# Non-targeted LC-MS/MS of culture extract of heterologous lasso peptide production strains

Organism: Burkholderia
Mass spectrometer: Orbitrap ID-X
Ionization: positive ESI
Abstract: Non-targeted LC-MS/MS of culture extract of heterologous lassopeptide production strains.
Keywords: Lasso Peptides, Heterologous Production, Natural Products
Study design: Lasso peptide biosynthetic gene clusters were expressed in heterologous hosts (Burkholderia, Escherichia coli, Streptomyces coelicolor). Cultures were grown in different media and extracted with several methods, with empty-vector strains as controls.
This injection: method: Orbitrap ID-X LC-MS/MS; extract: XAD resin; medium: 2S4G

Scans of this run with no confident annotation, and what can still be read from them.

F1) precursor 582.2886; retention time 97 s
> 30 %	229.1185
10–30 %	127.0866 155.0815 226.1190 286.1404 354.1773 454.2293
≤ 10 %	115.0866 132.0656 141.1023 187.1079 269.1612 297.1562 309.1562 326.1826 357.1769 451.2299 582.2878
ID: Ion formula probably C25H40N7O9+. Another ion of the same compound would help confirm this. Confidence 0.54.
Peak formulas, by exact mass: 132.0656: C5H10NO3+; 187.1079: C8H15N2O3+; 226.1190: C10H16N3O3+; 229.1185: C10H17N2O4+; 269.1612: C12H21N4O3+; 297.1562: C13H21N4O4+; 357.1769: C15H25N4O6+; 451.2299: C20H31N6O6+; 454.2293: C20H32N5O7+; 582.2878: C25H40N7O9+ (precursor)

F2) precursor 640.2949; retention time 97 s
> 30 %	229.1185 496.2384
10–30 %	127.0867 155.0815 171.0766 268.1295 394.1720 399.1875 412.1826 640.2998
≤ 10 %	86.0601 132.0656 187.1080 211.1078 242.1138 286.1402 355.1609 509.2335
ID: Likely formula C27H41N7O11 ([M+H]+, ion C27H42N7O11+). Confidence 0.88.
Peak formulas, by exact mass: 86.0601: C4H8NO+; 132.0656: C5H10NO3+; 171.0766: C7H11N2O3+; 187.1080: C8H15N2O3+; 211.1078: C10H15N2O3+; 229.1185: C10H17N2O4+; 242.1138: C10H16N3O4+; 268.1295: C12H18N3O4+; 640.2998: C27H42N7O11+ (precursor)

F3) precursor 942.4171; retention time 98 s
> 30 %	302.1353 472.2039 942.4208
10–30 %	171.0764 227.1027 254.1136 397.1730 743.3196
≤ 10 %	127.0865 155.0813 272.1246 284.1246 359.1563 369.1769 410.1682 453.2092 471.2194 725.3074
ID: Low-mass fragments fit 171.0764 C7H11N2O3+.
